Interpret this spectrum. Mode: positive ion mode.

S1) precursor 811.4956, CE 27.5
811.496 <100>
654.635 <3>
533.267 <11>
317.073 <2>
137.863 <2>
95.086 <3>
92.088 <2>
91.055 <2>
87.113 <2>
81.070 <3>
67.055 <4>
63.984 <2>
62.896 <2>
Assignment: Low-mass fragments fit 95.086 C7H11+, 91.055 C7H7+, 81.070 C6H9+, 67.055 C5H7+. Often a marker: 91.055 (benzyl or tropylium); isomers are possible. No confident formula. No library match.

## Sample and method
Study organism: Prunus persica
MS platform: Q Exactive
Dataset: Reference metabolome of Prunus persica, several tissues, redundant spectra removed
